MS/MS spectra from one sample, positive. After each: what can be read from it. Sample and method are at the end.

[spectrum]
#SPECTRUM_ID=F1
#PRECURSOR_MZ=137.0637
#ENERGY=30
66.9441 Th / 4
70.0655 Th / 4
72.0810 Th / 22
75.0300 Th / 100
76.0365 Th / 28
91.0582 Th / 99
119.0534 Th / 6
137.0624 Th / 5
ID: Precursor loses CH2O2 to 91.0582. RT 550 s.

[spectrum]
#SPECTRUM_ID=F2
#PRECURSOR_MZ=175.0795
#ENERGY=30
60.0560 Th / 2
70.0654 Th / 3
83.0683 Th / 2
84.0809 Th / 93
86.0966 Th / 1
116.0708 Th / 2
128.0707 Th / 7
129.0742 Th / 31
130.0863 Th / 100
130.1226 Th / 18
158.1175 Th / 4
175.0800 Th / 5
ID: C7H12NO4+; most likely C7H11NO4 as [M+H]+. No structure assigned. Likely class: Carboxylic acids and derivatives. The selected precursor is its M+1 isotope peak. The spectrum may be mixed. RT 550 s.

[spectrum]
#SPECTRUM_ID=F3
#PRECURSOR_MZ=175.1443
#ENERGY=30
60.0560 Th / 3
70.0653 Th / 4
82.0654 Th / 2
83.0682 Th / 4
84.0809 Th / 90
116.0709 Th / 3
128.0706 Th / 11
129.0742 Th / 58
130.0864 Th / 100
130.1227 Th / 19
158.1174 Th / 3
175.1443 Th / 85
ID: C8H19N2O2+; most likely C8H18N2O2 as [M+H]+. No structure assigned. Likely class: Carboxylic acids and derivatives. RT 551 s.
Annotated peaks: 175.1443 C8H19N2O2+ precursor | 130.1227 C7H16NO+ (loss of CH3NO) | 130.0864 C6H12NO2+ (loss of C2H7N) | 84.0809 C5H10N+ (loss of C3H9NO2)
Ranked candidates for C8H18N2O2 [M+H]+: N6,N6-Dimethyllysine, CN(C)CCCCC(N)C(=O)O: 0.24 | 2-amino-6-(ethylamino)hexanoic acid, CCNCCCCC(N)C(=O)O: 0.03 | other: 0.73

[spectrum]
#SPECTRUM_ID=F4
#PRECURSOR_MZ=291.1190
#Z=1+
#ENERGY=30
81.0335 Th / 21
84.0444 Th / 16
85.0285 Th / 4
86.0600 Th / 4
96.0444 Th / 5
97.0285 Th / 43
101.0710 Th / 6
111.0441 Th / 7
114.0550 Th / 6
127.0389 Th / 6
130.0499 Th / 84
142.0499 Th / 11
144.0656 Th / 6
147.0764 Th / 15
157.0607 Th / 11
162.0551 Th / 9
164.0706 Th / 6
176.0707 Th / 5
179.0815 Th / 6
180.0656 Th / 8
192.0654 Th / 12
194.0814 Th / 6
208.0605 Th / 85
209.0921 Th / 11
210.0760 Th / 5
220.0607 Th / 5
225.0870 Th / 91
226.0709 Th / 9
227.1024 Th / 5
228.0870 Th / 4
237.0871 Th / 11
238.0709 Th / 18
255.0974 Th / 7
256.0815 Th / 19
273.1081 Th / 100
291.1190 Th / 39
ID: C11H19N2O7+; most likely C11H18N2O7 as [M+H]+. No structure assigned. Likely class: Carboxylic acids and derivatives. RT 551 s.
Annotated peaks: 291.1190 C11H19N2O7+ precursor | 273.1081 C11H17N2O6+ (loss of H2O) | 256.0815 C11H14NO6+ (loss of H2O + NH3) | 255.0974 C11H15N2O5+ (loss of 2 H2O) | 238.0709 C11H12NO5+ (loss of 2 H2O + NH3) | 237.0871 C11H13N2O4+ (loss of 3 H2O) | 228.0870 C10H14NO5+ (loss of CH5NO2) | 227.1024 C10H15N2O4+ (loss of CH2O2 + H2O) | 226.0709 C10H12NO5+ (loss of CH7NO2) | 225.0870 C10H13N2O4+ (loss of CH6O3) | 220.0607 C11H10NO4+ (loss of H9NO3) | 210.0760 C10H12NO4+ (loss of CH7NO3) | 209.0921 C10H13N2O3+ (loss of CH6O4) | 208.0605 C10H10NO4+ (loss of CH9NO3) | 194.0814 C10H12NO3+ (loss of CH7NO4) | 192.0654 C10H10NO3+ (loss of CH9NO4) | 180.0656 C9H10NO3+ (loss of C2H9NO4) | 179.0815 C9H11N2O2+ (loss of C2H8O5) | 176.0707 C10H10NO2+ (loss of CH9NO5) | 164.0706 C9H10NO2+ (loss of C2H9NO5) | 162.0551 C9H8NO2+ (loss of C2H11NO5) | 157.0607 C6H9N2O3+ (loss of C5H10O4) | 147.0764 C5H11N2O3+ (loss of C6H8O4) | 144.0656 C6H10NO3+ (loss of C5H9NO4) | 142.0499 C6H8NO3+ (loss of C5H11NO4) | 130.0499 C5H8NO3+ (loss of C6H11NO4) | 127.0389 C6H7O3+ (loss of C5H12N2O4) | 114.0550 C5H8NO2+ (loss of C6H11NO5) | 111.0441 C6H7O2+ (loss of C5H12N2O5) | 101.0710 C4H9N2O+ (loss of C7H10O6) | 97.0285 C5H5O2+ (loss of C6H14N2O5) | 96.0444 C5H6NO+ (loss of C6H13NO6) | 86.0600 C4H8NO+ | 85.0285 C4H5O2+ | 84.0444 C4H6NO+ | 81.0335 C5H5O+
Ranked candidates: Chrysopine, NC(=O)CCC1NCC2(OCC(O)C(O)C2O)OC1=O as [M+H]+: 0.25 | NC(=O)CCC(NCC(=O)C(O)C(O)C(O)CO)C(=O)O as [M+H-H2O]+: 0.21 | other: 0.54

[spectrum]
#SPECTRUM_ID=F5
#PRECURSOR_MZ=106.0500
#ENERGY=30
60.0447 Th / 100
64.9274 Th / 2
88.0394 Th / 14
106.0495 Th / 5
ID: [M+H]+ of C3H7NO3; best candidate, uncertain: SERINE, NC(CO)C(=O)O. Likely class: Carboxylic acids and derivatives. RT 552 s.
Annotated peaks: 106.0495 C3H8NO3+ precursor | 88.0394 C3H6NO2+ (loss of H2O) | 60.0447 C2H6NO+ (loss of CH2O2)
Ranked candidates for C3H7NO3 [M+H]+: SERINE, NC(CO)C(=O)O: 0.62 | other: 0.38

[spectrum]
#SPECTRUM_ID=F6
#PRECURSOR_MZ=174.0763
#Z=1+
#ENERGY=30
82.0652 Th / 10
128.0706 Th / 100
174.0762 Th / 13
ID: C7H12NO4+; most likely C7H11NO4 as [M+H]+. No structure assigned. Likely class: Carboxylic acids and derivatives. RT 553 s.
Annotated peaks: 174.0762 C7H12NO4+ precursor | 128.0706 C6H10NO2+ (loss of CH2O2) | 82.0652 C5H8N+ (loss of C2H4O4)

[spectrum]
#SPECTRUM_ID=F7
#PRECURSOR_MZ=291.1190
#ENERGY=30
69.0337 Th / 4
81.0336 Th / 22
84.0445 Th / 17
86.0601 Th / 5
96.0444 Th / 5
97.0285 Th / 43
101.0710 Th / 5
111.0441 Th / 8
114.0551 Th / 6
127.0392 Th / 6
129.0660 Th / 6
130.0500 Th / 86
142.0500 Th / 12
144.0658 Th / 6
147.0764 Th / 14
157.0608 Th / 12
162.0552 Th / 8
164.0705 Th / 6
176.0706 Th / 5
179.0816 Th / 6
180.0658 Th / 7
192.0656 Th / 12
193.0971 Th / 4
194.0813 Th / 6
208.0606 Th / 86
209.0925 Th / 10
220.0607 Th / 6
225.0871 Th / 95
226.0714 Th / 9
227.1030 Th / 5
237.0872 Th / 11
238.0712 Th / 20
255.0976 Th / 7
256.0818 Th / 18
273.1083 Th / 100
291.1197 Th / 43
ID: C11H19N2O7+; most likely C11H18N2O7 as [M+H]+. No structure assigned. Likely class: Carboxylic acids and derivatives. RT 555 s.
Annotated peaks: 291.1197 C11H19N2O7+ precursor | 273.1083 C11H17N2O6+ (loss of H2O) | 256.0818 C11H14NO6+ (loss of H2O + NH3) | 255.0976 C11H15N2O5+ (loss of 2 H2O) | 238.0712 C11H12NO5+ (loss of 2 H2O + NH3) | 237.0872 C11H13N2O4+ (loss of 3 H2O) | 227.1030 C10H15N2O4+ (loss of CH2O2 + H2O) | 226.0714 C10H12NO5+ (loss of CH7NO2) | 225.0871 C10H13N2O4+ (loss of CH6O3) | 220.0607 C11H10NO4+ (loss of H9NO3) | 209.0925 C10H13N2O3+ (loss of CH6O4) | 208.0606 C10H10NO4+ (loss of CH9NO3) | 194.0813 C10H12NO3+ (loss of CH7NO4) | 193.0971 C10H13N2O2+ (loss of CH6O5) | 192.0656 C10H10NO3+ (loss of CH9NO4) | 180.0658 C9H10NO3+ (loss of C2H9NO4) | 179.0816 C9H11N2O2+ (loss of C2H8O5) | 176.0706 C10H10NO2+ (loss of CH9NO5) | 164.0705 C9H10NO2+ (loss of C2H9NO5) | 162.0552 C9H8NO2+ (loss of C2H11NO5) | 157.0608 C6H9N2O3+ (loss of C5H10O4) | 147.0764 C5H11N2O3+ (loss of C6H8O4) | 144.0658 C6H10NO3+ (loss of C5H9NO4) | 142.0500 C6H8NO3+ (loss of C5H11NO4) | 130.0500 C5H8NO3+ (loss of C6H11NO4) | 129.0660 C5H9N2O2+ (loss of C6H10O5) | 127.0392 C6H7O3+ (loss of C5H12N2O4) | 114.0551 C5H8NO2+ (loss of C6H11NO5) | 111.0441 C6H7O2+ (loss of C5H12N2O5) | 101.0710 C4H9N2O+ (loss of C7H10O6) | 97.0285 C5H5O2+ (loss of C6H14N2O5) | 96.0444 C5H6NO+ (loss of C6H13NO6) | 86.0601 C4H8NO+ | 84.0445 C4H6NO+ | 81.0336 C5H5O+ | 69.0337 C4H5O+
Ranked candidates: Chrysopine, NC(=O)CCC1NCC2(OCC(O)C(O)C2O)OC1=O as [M+H]+: 0.25 | NC(=O)CCC(NCC(=O)C(O)C(O)C(O)CO)C(=O)O as [M+H-H2O]+: 0.21 | other: 0.54

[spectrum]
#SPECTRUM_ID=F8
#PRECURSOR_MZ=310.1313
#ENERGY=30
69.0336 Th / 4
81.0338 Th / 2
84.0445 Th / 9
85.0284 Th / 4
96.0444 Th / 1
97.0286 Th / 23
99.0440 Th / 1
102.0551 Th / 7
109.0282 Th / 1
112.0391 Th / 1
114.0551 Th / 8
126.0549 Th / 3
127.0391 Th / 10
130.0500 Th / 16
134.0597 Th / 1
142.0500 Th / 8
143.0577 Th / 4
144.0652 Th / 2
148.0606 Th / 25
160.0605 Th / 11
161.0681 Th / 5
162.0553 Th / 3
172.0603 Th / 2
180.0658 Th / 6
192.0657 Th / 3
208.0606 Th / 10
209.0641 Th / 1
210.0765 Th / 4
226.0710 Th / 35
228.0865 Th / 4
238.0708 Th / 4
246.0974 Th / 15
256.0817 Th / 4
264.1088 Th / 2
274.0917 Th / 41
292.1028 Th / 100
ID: Low-mass fragments fit 160.0605 C6H10NO4+, 148.0606 C5H10NO4+, 130.0500 C5H8NO3+, 114.0551 C5H8NO2+, 102.0551 C4H8NO2+, 97.0286 C5H5O2+, 84.0445 C4H6NO+. The spectrum may be mixed. RT 557 s.

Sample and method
Species: Arabidopsis thaliana
Acquired on: Thermo Q Exactive HF hybrid Orbitrap
Sample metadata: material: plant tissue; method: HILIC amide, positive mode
Title: Arabidopsis Nit1 knockout metabolomics
Repository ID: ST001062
